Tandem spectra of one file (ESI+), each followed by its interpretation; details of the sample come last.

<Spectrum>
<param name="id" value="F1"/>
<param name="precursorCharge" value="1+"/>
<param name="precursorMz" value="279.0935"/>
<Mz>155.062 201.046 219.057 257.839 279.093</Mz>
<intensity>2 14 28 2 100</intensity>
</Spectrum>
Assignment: Triphenylphosphine oxide, O=P(c1ccccc1)(c1ccccc1)c1ccccc1; C18H15OP, [M+H]+. No standard was run. tR 11.5 min.

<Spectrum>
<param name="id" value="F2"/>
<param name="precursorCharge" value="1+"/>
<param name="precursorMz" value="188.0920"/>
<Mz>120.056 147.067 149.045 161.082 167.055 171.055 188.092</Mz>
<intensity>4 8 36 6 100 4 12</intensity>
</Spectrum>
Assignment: Likely siloxane background ion. tR 11.4 min.

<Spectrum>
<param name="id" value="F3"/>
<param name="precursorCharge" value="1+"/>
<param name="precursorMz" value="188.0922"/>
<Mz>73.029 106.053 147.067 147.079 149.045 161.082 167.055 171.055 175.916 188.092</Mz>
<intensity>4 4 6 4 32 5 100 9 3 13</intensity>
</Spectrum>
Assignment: Likely siloxane background ion. tR 11.2 min.

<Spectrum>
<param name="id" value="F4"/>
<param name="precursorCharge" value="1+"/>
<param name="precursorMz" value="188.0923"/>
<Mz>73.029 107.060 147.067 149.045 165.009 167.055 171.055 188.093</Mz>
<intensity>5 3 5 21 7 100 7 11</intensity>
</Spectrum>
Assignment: Likely siloxane background ion. tR 11.5 min.

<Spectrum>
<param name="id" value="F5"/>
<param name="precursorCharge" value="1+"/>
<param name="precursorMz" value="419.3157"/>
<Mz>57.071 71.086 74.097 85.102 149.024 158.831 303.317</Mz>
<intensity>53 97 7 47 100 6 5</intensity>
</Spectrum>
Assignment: Ion C26H43O4+, likely [M+H]+ of C26H42O4; structure open. Likely class: Benzene and substituted derivatives. tR 11.6 min.
Ranked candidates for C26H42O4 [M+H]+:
  Diisononyl phthalate, CC(C)CCCCCCOC(=O)c1ccccc1C(=O)OCCCCCCC(C)C: 30%
  Bis(3,5,5-trimethylhexyl) phthalate, CC(CCOC(=O)c1ccccc1C(=O)OCCC(C)CC(C)(C)C)CC(C)(C)C: 5%
  bis(2,4-dimethylheptyl) benzene-1,2-dicarboxylate, CCCC(C)CC(C)COC(=O)c1ccccc1C(=O)OCC(C)CC(C)CCC: 3%
  none of these: 62%
Fragment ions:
  57.071 = C4H9+
  71.086 = C5H11+
  85.102 = C6H13+
  149.024 = C8H5O3+

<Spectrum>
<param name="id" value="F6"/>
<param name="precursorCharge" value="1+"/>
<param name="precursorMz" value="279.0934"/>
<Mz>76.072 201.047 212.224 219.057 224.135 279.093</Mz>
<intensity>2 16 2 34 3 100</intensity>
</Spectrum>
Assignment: Triphenylphosphine oxide, O=P(c1ccccc1)(c1ccccc1)c1ccccc1; C18H15OP, [M+H]+. No standard was run. tR 11.1 min.

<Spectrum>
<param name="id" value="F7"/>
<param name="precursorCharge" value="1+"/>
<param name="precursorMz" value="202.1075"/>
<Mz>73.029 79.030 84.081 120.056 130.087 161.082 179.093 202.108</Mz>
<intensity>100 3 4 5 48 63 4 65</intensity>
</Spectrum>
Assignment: Ion formula C9H16NO4+; adduct and structure open. Likely class: Carboxylic acids and derivatives. A better scan would help confirm this. tR 11.2 min.
Fragment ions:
  73.029 = C3H5O2+ (loss of C6H11NO2)
  84.081 = C5H10N+ (loss of C4H6O4)
  130.087 = C6H12NO2+ (loss of C3H4O2)
  161.082 = C7H13O4+ (loss of C2H3N)
  202.108 = precursor

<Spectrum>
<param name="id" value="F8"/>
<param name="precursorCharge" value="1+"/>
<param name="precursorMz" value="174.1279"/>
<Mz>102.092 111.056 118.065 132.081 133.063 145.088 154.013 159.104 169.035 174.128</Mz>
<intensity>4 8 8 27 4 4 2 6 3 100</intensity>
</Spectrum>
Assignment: Likely 2,2,4-Trimethyl-1,2-dihydroquinoline, CC1=CC(C)(C)Nc2ccccc21 (C12H15N, [M+H]+). Likely class: Quinolines and derivatives. tR 11.5 min.
Ranked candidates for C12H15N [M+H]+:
  2,2,4-Trimethyl-1,2-dihydroquinoline, CC1=CC(C)(C)Nc2ccccc21: 82%
  none of these: 18%
Fragment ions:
  118.065 = C8H8N+ (loss of C4H8)
  132.081 = C9H10N+ (loss of C3H6)
  145.088 = C10H11N+•
  159.104 = C11H13N+•
  174.128 = precursor

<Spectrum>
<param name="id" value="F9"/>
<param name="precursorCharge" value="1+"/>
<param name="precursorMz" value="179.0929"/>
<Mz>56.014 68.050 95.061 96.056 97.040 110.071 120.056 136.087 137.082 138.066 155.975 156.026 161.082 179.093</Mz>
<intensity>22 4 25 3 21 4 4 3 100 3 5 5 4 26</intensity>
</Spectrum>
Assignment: Tentative composition C8H11N4O+. tR 11.6 min.
Fragment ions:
  56.014 = C2H2NO+ (loss of C6H9N3)
  68.050 = C4H6N+ (loss of C4H5N3O)
  95.061 = C5H7N2+ (loss of C3H4N2O)
  97.040 = C4H5N2O+ (loss of C4H6N2)
  137.082 = C6H9N4+ (loss of C2H2O)
  179.093 = precursor

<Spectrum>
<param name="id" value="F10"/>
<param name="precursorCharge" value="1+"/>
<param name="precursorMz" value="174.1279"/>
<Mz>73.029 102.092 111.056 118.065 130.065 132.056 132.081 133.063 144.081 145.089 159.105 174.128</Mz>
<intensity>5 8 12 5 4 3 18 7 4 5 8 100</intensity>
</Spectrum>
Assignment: Likely 2,2,4-Trimethyl-1,2-dihydroquinoline, CC1=CC(C)(C)Nc2ccccc21 (C12H15N, [M+H]+). Likely class: Quinolines and derivatives. tR 11.5 min.
Ranked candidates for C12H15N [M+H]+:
  2,2,4-Trimethyl-1,2-dihydroquinoline, CC1=CC(C)(C)Nc2ccccc21: 81%
  none of these: 19%
Fragment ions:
  118.065 = C8H8N+ (loss of C4H8)
  130.065 = C9H8N+ (loss of C3H8)
  132.081 = C9H10N+ (loss of C3H6)
  144.081 = C10H10N+ (loss of C2H6)
  145.089 = C10H11N+•
  159.105 = C11H13N+•
  174.128 = precursor

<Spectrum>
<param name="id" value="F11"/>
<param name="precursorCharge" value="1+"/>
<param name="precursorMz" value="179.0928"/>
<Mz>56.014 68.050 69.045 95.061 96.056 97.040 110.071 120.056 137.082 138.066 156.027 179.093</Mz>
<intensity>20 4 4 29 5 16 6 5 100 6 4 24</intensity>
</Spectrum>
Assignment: Ion C8H11N4O+, likely [M+H]+ of C8H10N4O; structure open. Likely class: Azoles. tR 11.4 min.
Ranked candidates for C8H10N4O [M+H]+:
  5-methyl-3-[(4-methylpyrazol-1-yl)methyl]-1,2,4-oxadiazole, Cc1cnn(Cc2noc(C)n2)c1: 11%
  5-methyl-3-[(5-methylpyrazol-1-yl)methyl]-1,2,4-oxadiazole, Cc1nc(Cn2nccc2C)no1: 5%
  5-methyl-3-[(3-methylpyrazol-1-yl)methyl]-1,2,4-oxadiazole, Cc1ccn(Cc2noc(C)n2)n1: 4%
  none of these: 80%
Fragment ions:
  56.014 = C2H2NO+ (loss of C6H9N3)
  69.045 = C3H5N2+ (loss of C5H6N2O)
  95.061 = C5H7N2+ (loss of C3H4N2O)
  96.056 = C4H6N3+ (loss of C4H5NO)
  97.040 = C4H5N2O+ (loss of C4H6N2)
  110.071 = C5H8N3+ (loss of C3H3NO)
  120.056 = C6H6N3+ (loss of C2H5NO)
  137.082 = C6H9N4+ (loss of C2H2O)
  179.093 = precursor

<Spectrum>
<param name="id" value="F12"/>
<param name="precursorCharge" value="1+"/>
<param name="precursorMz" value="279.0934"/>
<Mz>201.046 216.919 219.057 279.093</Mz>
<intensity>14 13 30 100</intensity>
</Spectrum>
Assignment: Triphenylphosphine oxide, O=P(c1ccccc1)(c1ccccc1)c1ccccc1; C18H15OP, [M+H]+. No standard was run. tR 11.3 min.

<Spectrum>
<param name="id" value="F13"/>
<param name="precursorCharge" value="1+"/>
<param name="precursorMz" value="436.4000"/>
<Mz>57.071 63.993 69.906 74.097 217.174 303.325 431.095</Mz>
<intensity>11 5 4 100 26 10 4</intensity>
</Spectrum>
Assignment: Ion formula C24H54NO5+; adduct and structure open. Likely class: Organooxygen compounds. A better scan would help confirm this. tR 11.6 min.
Fragment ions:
  57.071 = C4H9+

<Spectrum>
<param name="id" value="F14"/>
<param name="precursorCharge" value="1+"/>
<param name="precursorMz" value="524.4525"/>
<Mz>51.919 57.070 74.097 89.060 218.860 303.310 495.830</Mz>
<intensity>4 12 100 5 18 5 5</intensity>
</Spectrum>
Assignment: Ion formula C28H62NO7+; adduct and structure open. Likely class: Organooxygen compounds. A better scan would help confirm this. tR 11.3 min.
Fragment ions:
  57.070 = C4H9+

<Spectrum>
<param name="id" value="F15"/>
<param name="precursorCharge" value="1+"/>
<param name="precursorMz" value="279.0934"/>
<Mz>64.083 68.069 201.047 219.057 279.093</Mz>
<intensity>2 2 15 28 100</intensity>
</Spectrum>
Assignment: Triphenylphosphine oxide, O=P(c1ccccc1)(c1ccccc1)c1ccccc1; C18H15OP, [M+H]+. No standard was run. tR 11.5 min.

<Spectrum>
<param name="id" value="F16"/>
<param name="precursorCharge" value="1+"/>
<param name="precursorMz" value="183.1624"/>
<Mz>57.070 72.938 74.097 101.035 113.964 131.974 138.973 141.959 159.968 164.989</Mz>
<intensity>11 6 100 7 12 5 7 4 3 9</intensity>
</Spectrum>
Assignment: No annotation. tR 11.0 min.

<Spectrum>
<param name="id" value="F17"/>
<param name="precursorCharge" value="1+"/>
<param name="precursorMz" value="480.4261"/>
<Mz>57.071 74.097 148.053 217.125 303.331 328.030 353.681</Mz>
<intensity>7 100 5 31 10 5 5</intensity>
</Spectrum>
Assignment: Ion formula C26H58NO6+; adduct and structure open. Likely class: Organooxygen compounds. A better scan would help confirm this. tR 11.3 min.
Fragment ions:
  57.071 = C4H9+

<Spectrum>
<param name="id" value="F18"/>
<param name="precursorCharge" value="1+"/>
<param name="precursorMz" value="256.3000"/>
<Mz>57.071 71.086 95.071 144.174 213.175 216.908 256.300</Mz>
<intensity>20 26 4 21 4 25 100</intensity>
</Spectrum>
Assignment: Ion formula C17H38N+; adduct and structure open. Likely class: Organonitrogen compounds. A better scan would help confirm this. tR 11.7 min.
Fragment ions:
  57.071 = C4H9+ (loss of C13H29N)
  71.086 = C5H11+ (loss of C12H27N)
  144.174 = C9H22N+ (loss of C8H16)
  256.300 = precursor

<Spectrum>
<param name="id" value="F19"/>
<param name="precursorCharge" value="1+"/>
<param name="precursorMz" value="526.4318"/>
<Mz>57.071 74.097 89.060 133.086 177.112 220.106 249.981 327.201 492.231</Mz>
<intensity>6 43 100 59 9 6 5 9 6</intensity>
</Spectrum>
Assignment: Tentative composition C27H60NO8+. Likely class: Organooxygen compounds. tR 11.0 min.
Fragment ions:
  57.071 = C4H9+

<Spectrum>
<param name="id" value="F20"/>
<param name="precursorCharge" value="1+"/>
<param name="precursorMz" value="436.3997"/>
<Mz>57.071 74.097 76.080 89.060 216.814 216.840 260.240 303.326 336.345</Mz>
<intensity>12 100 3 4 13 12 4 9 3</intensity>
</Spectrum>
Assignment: Ion formula C24H54NO5+; adduct and structure open. Likely class: Organooxygen compounds. A better scan would help confirm this. tR 11.1 min.
Fragment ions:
  57.071 = C4H9+

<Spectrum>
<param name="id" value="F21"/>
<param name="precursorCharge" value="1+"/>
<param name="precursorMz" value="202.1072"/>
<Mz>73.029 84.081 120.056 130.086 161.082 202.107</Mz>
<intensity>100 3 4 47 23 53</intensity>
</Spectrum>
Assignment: Ion formula C9H16NO4+; adduct and structure open. Likely class: Carboxylic acids and derivatives. A better scan would help confirm this. tR 11.4 min.
Fragment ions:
  73.029 = C3H5O2+ (loss of C6H11NO2)
  130.086 = C6H12NO2+ (loss of C3H4O2)
  161.082 = C7H13O4+ (loss of C2H3N)
  202.107 = precursor

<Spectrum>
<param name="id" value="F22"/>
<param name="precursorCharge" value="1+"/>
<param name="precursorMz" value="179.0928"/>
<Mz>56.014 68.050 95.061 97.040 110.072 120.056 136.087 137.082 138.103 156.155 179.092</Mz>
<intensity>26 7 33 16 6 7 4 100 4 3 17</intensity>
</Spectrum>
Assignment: Ion C8H11N4O+, likely [M+H]+ of C8H10N4O; structure open. tR 11.2 min.
Fragment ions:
  56.014 = C2H2NO+ (loss of C6H9N3)
  68.050 = C4H6N+ (loss of C4H5N3O)
  95.061 = C5H7N2+ (loss of C3H4N2O)
  97.040 = C4H5N2O+ (loss of C4H6N2)
  110.072 = C5H8N3+ (loss of C3H3NO)
  120.056 = C6H6N3+ (loss of C2H5NO)
  137.082 = C6H9N4+ (loss of C2H2O)
  179.092 = precursor

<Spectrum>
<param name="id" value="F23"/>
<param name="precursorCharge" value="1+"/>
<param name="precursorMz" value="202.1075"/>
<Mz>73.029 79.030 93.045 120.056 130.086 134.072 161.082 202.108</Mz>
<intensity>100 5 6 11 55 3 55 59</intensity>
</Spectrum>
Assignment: Unassigned. tR 11.1 min.

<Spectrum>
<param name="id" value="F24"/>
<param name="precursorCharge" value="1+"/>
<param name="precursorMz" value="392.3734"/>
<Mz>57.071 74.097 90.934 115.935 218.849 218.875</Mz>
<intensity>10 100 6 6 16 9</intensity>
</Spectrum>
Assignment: Tentative composition C22H50NO4+. Likely class: Organooxygen compounds. A better scan would help confirm this. tR 11.0 min.
Fragment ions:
  57.071 = C4H9+

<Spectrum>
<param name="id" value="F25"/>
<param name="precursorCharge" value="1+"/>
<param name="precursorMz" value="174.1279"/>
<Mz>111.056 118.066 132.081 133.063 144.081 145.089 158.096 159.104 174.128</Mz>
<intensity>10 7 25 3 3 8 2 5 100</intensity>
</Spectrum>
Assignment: Likely 2,2,4-Trimethyl-1,2-dihydroquinoline, CC1=CC(C)(C)Nc2ccccc21 (C12H15N, [M+H]+). Likely class: Quinolines and derivatives. tR 11.0 min.
Ranked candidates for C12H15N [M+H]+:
  2,2,4-Trimethyl-1,2-dihydroquinoline, CC1=CC(C)(C)Nc2ccccc21: 84%
  none of these: 16%
Fragment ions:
  118.066 = C8H8N+ (loss of C4H8)
  132.081 = C9H10N+ (loss of C3H6)
  144.081 = C10H10N+ (loss of C2H6)
  145.089 = C10H11N+•
  159.104 = C11H13N+•
  174.128 = precursor

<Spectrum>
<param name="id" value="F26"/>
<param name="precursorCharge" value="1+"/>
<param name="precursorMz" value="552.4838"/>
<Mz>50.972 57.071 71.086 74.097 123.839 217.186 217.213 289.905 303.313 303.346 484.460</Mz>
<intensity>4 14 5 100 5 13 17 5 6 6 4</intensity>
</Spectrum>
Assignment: No annotation. tR 11.3 min.

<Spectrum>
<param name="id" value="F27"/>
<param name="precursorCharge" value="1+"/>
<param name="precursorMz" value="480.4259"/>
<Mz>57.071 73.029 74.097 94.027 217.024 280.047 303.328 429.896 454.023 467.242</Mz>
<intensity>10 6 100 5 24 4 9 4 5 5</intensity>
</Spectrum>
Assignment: Tentative composition C26H58NO6+. Likely class: Organooxygen compounds. A better scan would help confirm this. tR 11.1 min.
Fragment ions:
  57.071 = C4H9+
  73.029 = C3H5O2+

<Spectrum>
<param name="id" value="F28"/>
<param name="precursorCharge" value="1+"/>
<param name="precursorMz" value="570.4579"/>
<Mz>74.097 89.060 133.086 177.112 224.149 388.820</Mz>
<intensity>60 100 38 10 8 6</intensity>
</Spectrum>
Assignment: Tentative composition C29H64NO9+. Likely class: Organooxygen compounds. tR 11.0 min.
Fragment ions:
  89.060 = C4H9O2+
  133.086 = C6H13O3+
  177.112 = C8H17O4+
  224.149 = C9H22NO5+

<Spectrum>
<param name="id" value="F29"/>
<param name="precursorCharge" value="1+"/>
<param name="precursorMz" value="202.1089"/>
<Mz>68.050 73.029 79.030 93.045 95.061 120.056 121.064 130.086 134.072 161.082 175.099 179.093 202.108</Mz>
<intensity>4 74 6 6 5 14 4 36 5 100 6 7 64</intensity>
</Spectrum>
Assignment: Tentative composition C10H12N5+. The call may need more than this one scan. tR 11.0 min.
Fragment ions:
  79.030 = C4H3N2+ (loss of C6H9N3)
  93.045 = C5H5N2+ (loss of C5H7N3)
  95.061 = C5H7N2+ (loss of C5H5N3)
  120.056 = C6H6N3+ (loss of C4H6N2)
  134.072 = C7H8N3+ (loss of C3H4N2)
  161.082 = C8H9N4+ (loss of C2H3N)
  175.099 = C9H11N4+ (loss of HCN)
  202.108 = precursor

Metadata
Mass spectrometer: Q Exactive HF
Sample metadata: run type: blank; method: LC-MS/MS positive mode, Q Exactive HF
Data set: LC-MS/MS based non-targeted metabolomics from PPL solid-phase-extracted DOM from EXPORTS
